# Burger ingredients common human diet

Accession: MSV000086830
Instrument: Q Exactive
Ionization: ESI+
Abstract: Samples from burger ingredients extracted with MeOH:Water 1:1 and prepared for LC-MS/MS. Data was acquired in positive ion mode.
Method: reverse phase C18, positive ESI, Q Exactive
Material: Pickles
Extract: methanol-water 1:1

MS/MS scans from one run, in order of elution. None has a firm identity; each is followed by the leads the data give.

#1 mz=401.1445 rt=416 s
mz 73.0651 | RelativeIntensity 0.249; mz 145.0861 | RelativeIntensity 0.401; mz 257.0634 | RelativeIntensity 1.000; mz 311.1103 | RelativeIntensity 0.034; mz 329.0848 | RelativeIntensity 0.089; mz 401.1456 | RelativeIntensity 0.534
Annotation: Small ions: 145.0861 C7H13O3+, 73.0651 C4H9O+. No formula scored well. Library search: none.

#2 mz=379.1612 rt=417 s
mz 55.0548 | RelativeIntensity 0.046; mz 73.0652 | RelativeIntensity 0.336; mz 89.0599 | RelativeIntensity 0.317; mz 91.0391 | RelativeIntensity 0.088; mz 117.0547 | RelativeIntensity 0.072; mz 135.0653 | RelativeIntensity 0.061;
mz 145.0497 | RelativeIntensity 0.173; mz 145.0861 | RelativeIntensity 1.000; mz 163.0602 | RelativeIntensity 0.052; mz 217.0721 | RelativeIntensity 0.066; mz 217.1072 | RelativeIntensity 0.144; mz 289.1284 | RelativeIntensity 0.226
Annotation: Ion formula probably C16H27O10+. This ion alone may not settle the call.
Peak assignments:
  55.0548: C4H7+
  73.0652: C4H9O+
  89.0599: C4H9O2+
  91.0391: C3H7O3+
  117.0547: C5H9O3+
  135.0653: C5H11O4+
  145.0497: C6H9O4+
  145.0861: C7H13O3+
  163.0602: C6H11O5+
  217.1072: C10H17O5+
  289.1284: C13H21O7+ loss of C3H6O3

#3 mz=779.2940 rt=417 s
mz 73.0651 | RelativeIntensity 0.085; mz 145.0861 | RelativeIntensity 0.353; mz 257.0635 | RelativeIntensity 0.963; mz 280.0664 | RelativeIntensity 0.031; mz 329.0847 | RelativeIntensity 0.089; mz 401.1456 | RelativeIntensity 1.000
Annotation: Ion C32H52NaO20+, likely [2M+Na]+ of C16H26O10; structure open. Likely class: Carboxylic acids and derivatives. This ion alone may not settle the call.
Peak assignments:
  73.0651: C4H9O+
  145.0861: C7H13O3+
  257.0635: C9H14NaO7+
  329.0847: C12H18NaO9+
  401.1456: C18H25O10+
